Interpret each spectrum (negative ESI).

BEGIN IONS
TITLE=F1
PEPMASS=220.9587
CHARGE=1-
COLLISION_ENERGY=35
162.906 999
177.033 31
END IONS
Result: Ion formula C8H5Cl2O3-; adduct and structure open. The selected precursor is its M+2 isotope peak. RT 262 s.

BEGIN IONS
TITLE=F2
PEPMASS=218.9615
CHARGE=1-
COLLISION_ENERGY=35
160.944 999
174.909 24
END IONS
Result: Ion formula probably C8H5Cl2O3-. This scan alone may not settle the call. Some main peaks are unassigned, so the spectrum may be mixed. RT 267 s.

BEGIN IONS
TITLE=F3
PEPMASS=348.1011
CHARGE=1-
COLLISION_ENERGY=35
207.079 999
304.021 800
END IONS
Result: Tentatively Ampicillin, CC1(C)SC2C(NC(=O)C(N)c3ccccc3)C(=O)N2C1C(=O)O or a related isomer (C16H19N3O4S, [M-H]-). This scan alone may not settle the call. RT 268 s.
Structure candidates for C16H19N3O4S [M-H]-, most likely first: 56% Ampicillin, CC1(C)SC2C(NC(=O)C(N)c3ccccc3)C(=O)N2C1C(=O)O; 6% CC1(C)SC2CN(NC(=O)Cc3ccccc3)C(=O)N2C1C(=O)O; 6% Penicillin T, CC1(C)SC2C(NC(=O)Cc3ccc(N)cc3)C(=O)N2C1C(=O)O; 4% cephradine, CC1=C(C(=O)O)N2C(=O)C(NC(=O)C(N)C3=CCC=CC3)C2SC1; 28% something else

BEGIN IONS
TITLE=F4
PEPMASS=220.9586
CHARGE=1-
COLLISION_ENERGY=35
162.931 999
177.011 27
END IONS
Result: Ion formula C8H5Cl2O3-; adduct and structure open. The selected precursor is its M+2 isotope peak. RT 264 s.

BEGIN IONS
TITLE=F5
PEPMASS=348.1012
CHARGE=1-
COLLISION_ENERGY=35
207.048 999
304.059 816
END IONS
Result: Tentatively Ampicillin, CC1(C)SC2C(NC(=O)C(N)c3ccccc3)C(=O)N2C1C(=O)O or a related isomer (C16H19N3O4S, [M-H]-). This scan alone may not settle the call. RT 270 s.
Structure candidates for C16H19N3O4S [M-H]-, most likely first: 56% Ampicillin, CC1(C)SC2C(NC(=O)C(N)c3ccccc3)C(=O)N2C1C(=O)O; 3% CC1(C)SC2CN(NC(=O)Cc3ccccc3)C(=O)N2C1C(=O)O; 3% CC1(C(=O)O)CSC2C(NC(=O)C(N)c3ccccc3)C(=O)N2C1; 38% something else
Peak assignments: 207.048: C11H11O2S-

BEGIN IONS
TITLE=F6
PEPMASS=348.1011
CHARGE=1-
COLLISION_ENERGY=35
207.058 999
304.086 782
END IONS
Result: Tentatively Ampicillin, CC1(C)SC2C(NC(=O)C(N)c3ccccc3)C(=O)N2C1C(=O)O or a related isomer (C16H19N3O4S, [M-H]-). This scan alone may not settle the call. RT 272 s.
Structure candidates for C16H19N3O4S [M-H]-, most likely first: 56% Ampicillin, CC1(C)SC2C(NC(=O)C(N)c3ccccc3)C(=O)N2C1C(=O)O; 6% CC1(C)SC2CN(NC(=O)Cc3ccccc3)C(=O)N2C1C(=O)O; 6% Penicillin T, CC1(C)SC2C(NC(=O)Cc3ccc(N)cc3)C(=O)N2C1C(=O)O; 4% cephradine, CC1=C(C(=O)O)N2C(=O)C(NC(=O)C(N)C3=CCC=CC3)C2SC1; 28% something else

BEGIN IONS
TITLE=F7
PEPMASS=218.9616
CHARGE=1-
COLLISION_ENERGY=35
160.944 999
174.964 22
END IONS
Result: Ion formula probably C8H5Cl2O3-. This scan alone may not settle the call. Some main peaks are unassigned, so the spectrum may be mixed. RT 265 s.

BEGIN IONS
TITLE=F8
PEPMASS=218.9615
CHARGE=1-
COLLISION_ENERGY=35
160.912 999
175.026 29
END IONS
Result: Ion formula C8H5Cl2O3-; adduct and structure open. This scan alone may not settle the call. Some main peaks are unassigned, so the spectrum may be mixed. RT 263 s.

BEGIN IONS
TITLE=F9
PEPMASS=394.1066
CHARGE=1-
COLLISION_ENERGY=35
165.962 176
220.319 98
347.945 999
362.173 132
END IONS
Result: Ion formula probably C17H20N3O6S-. This ion alone may not settle the call. Some main peaks are unassigned, so the spectrum may be mixed. RT 264 s.

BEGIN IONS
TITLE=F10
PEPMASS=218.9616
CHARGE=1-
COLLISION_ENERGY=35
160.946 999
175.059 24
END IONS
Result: Ion formula probably C8H5Cl2O3-. This scan alone may not settle the call. Some main peaks are unassigned, so the spectrum may be mixed. RT 270 s.

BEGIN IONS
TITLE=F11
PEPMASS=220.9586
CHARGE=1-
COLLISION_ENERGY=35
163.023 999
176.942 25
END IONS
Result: Ion formula probably C8H5Cl2O3-. The selected precursor is its M+2 isotope peak. RT 271 s.

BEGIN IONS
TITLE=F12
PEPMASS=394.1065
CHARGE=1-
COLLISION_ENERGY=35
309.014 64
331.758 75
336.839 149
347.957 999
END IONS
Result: Ion formula probably C17H20N3O6S-. This ion alone may not settle the call. Some main peaks are unassigned, so the spectrum may be mixed. RT 269 s.

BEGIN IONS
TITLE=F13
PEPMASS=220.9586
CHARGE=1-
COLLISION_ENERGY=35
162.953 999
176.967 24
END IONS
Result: Ion formula C8H5Cl2O3-; adduct and structure open. The selected precursor is its M+2 isotope peak. RT 269 s.

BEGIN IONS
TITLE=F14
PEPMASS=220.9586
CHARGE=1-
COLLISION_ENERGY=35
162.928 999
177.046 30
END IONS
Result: Ion formula C8H5Cl2O3-; adduct and structure open. The selected precursor is its M+2 isotope peak. RT 265 s.

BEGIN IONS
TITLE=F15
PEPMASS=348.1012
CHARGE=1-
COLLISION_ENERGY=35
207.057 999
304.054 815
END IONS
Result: Tentatively Ampicillin, CC1(C)SC2C(NC(=O)C(N)c3ccccc3)C(=O)N2C1C(=O)O or a related isomer (C16H19N3O4S, [M-H]-). This scan alone may not settle the call. RT 263 s.
Structure candidates for C16H19N3O4S [M-H]-, most likely first: 56% Ampicillin, CC1(C)SC2C(NC(=O)C(N)c3ccccc3)C(=O)N2C1C(=O)O; 6% CC1(C)SC2CN(NC(=O)Cc3ccccc3)C(=O)N2C1C(=O)O; 6% Penicillin T, CC1(C)SC2C(NC(=O)Cc3ccc(N)cc3)C(=O)N2C1C(=O)O; 4% cephradine, CC1=C(C(=O)O)N2C(=O)C(NC(=O)C(N)C3=CCC=CC3)C2SC1; 28% something else
Peak assignments: 207.057: C13H7N2O-

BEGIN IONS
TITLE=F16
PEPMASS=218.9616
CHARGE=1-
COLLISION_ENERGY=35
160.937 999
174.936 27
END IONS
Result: Ion formula C8H5Cl2O3-; adduct and structure open. This scan alone may not settle the call. Some main peaks are unassigned, so the spectrum may be mixed. RT 262 s.

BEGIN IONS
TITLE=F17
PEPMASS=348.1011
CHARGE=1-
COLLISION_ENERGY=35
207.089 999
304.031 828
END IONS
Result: Tentatively Ampicillin, CC1(C)SC2C(NC(=O)C(N)c3ccccc3)C(=O)N2C1C(=O)O or a related isomer (C16H19N3O4S, [M-H]-). This scan alone may not settle the call. RT 267 s.
Structure candidates for C16H19N3O4S [M-H]-, most likely first: 56% Ampicillin, CC1(C)SC2C(NC(=O)C(N)c3ccccc3)C(=O)N2C1C(=O)O; 3% CC1(C)SC2CN(NC(=O)Cc3ccccc3)C(=O)N2C1C(=O)O; 3% CC1(C(=O)O)CSC2C(NC(=O)C(N)c3ccccc3)C(=O)N2C1; 38% something else

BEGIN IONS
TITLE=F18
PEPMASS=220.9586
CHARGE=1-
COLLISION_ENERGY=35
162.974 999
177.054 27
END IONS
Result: Ion formula probably C8H5Cl2O3-. The selected precursor is its M+2 isotope peak. RT 267 s.

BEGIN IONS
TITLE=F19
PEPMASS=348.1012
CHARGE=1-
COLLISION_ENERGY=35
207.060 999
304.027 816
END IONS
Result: Tentatively Ampicillin, CC1(C)SC2C(NC(=O)C(N)c3ccccc3)C(=O)N2C1C(=O)O or a related isomer (C16H19N3O4S, [M-H]-). RT 265 s.
Structure candidates for C16H19N3O4S [M-H]-, most likely first: 32% Ampicillin, CC1(C)SC2C(NC(=O)C(N)c3ccccc3)C(=O)N2C1C(=O)O; 68% something else
Peak assignments: 207.060: C10H11N2OS-

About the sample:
Listed for the study as a whole: Jatropha curcas, blank sample
Mass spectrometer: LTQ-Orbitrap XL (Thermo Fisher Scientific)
Sample: organism: Jatropha curcas; dev stage: stage 2; tissue: fruit; isolate: KDRI2022_SE15_JC0002
Study: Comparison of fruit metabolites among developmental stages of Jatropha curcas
